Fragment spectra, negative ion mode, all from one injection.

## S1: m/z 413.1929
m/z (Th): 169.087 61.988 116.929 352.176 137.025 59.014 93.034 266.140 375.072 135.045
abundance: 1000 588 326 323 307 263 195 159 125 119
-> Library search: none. No formula scored well. Fragments with one fitting formula: 93.034 C6H5O-, 59.014 C2H3O2-. Energy setting: 27.5.

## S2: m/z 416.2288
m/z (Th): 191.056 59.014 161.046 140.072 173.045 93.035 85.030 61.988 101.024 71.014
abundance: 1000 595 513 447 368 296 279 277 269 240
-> Tentative composition C20H34NO8-. Energy setting: 27.5.
Peak formulas, by exact mass: 191.056 C7H11O6-; 173.045 C7H9O5-; 161.046 C6H9O5-; 140.072 C7H10NO2-; 101.024 C4H5O3-; 93.035 C6H5O-; 85.030 C4H5O2-; 71.014 C3H3O2-; 59.014 C2H3O2-

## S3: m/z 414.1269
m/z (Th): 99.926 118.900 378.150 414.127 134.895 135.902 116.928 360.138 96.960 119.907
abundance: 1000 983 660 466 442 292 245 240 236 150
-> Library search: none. No formula scored well. Mass differences fit HCl to 378.150. Energy setting: 27.5.

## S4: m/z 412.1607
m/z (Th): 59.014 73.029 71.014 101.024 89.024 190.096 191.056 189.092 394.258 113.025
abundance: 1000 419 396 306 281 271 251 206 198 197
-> Tentative composition C19H26NO9-. Energy setting: 27.5.
Peak formulas, by exact mass: 191.056 C7H11O6-; 189.092 C12H13O2-; 113.025 C5H5O3-; 101.024 C4H5O3-; 89.024 C3H5O3-; 73.029 C3H5O2-; 71.014 C3H3O2-; 59.014 C2H3O2-

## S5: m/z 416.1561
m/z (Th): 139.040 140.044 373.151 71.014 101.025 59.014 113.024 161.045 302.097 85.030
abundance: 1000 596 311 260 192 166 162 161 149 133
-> Likely formula C18H27NO10 ([M-H]-, ion C18H26NO10-). Energy setting: 27.5.
Possible structures for C18H27NO10 [M-H]- (probability): OCC1OC(OC2C(CO)OC(Nc3ccccc3)C(O)C2O)C(O)C(O)C1O: 36%; none of these: 64%
Peak formulas, by exact mass: 373.151 C17H25O9- loss of HNCO; 161.045 C6H9O5-; 139.040 C7H7O3-; 113.024 C5H5O3-; 101.025 C4H5O3-; 85.030 C4H5O2-; 71.014 C3H3O2-; 59.014 C2H3O2-

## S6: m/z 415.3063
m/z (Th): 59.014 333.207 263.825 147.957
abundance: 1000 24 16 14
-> Likely formula C23H44O6 ([M-H]-, ion C23H43O6-). Energy setting: 27.5.
Peak formulas, by exact mass: 59.014 C2H3O2-

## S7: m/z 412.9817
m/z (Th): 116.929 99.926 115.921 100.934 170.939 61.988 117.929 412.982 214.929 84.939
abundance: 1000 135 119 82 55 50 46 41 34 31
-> Likely inorganic or metal-containing ion. Energy setting: 27.5.

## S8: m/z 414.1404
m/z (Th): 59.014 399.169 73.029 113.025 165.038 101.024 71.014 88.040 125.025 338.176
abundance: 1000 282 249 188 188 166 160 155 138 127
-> Tentative composition C18H24NO10-. Energy setting: 27.5.
Peak formulas, by exact mass: 125.025 C6H5O3-; 113.025 C5H5O3-; 101.024 C4H5O3-; 88.040 C3H6NO2-; 73.029 C3H5O2-; 71.014 C3H3O2-; 59.014 C2H3O2-

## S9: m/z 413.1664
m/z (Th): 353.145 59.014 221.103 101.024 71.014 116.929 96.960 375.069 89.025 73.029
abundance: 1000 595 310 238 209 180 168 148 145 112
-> Tentatively CCCOC1OC(CO)C(O)C(O)C1OC1OCC(O)C(O)C1O or a related isomer (C14H26O10, [M+CH3COO]-). Class: Organooxygen compounds. Energy setting: 27.5.
Possible structures for C14H26O10 [M+CH3COO]- (probability): CCCOC1OC(CO)C(O)C(O)C1OC1OCC(O)C(O)C1O: 33%; CC(C)OC1OC(COC2OCC(O)C(O)C2O)C(O)C(O)C1O: 5%; CCCOC1OC(COC2OCC(O)C(O)C2O)C(O)C(O)C1O: 5%; none of these: 57%
Peak formulas, by exact mass: 353.145 C14H25O10- loss of C2H4O2; 221.103 C9H17O6-; 101.024 C4H5O3-; 89.025 C3H5O3-; 73.029 C3H5O2-; 71.014 C3H3O2-; 59.014 C2H3O2-

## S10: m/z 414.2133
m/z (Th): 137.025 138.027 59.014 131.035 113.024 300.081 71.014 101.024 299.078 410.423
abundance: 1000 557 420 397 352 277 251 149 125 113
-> Tentative composition C20H32NO8-. Energy setting: 27.5.
Peak formulas, by exact mass: 299.078 C13H15O8-; 137.025 C7H5O3-; 131.035 C5H7O4-; 113.024 C5H5O3-; 101.024 C4H5O3-; 71.014 C3H3O2-; 59.014 C2H3O2-

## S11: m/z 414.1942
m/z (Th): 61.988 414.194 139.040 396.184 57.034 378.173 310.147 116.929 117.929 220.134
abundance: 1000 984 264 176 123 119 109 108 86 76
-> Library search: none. No formula scored well. Mass differences fit H2O to 396.184, 2 H2O to 378.173. Fragments with one fitting formula: 139.040 C7H7O3-, 57.034 C3H5O-. Energy setting: 27.5.

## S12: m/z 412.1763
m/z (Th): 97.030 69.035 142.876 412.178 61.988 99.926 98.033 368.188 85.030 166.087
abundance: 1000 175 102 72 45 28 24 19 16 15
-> Tentative composition C23H26NO6-. Energy setting: 27.5.
Peak formulas, by exact mass: 412.178 C23H26NO6- (precursor); 97.030 C5H5O2-; 69.035 C4H5O-

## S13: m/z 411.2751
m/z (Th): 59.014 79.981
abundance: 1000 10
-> Likely formula C23H40O6 ([M-H]-, ion C23H39O6-). Energy setting: 27.5.
Peak formulas, by exact mass: 59.014 C2H3O2-

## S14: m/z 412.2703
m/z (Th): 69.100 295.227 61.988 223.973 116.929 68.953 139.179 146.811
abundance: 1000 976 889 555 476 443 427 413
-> Tentative composition C22H38NO6-. Some main peaks are unassigned, so the spectrum may be mixed. Energy setting: 27.5.

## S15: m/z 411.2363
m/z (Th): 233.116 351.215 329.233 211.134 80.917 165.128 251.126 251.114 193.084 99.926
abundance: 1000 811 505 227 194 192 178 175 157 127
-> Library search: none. No formula scored well. Mass differences fit C2H4O2 to 351.215. Fragments with one fitting formula: 165.128 C11H17O-. Energy setting: 27.5.

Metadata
Study organism: Stemona japonica
Instrument: Q Exactive
Data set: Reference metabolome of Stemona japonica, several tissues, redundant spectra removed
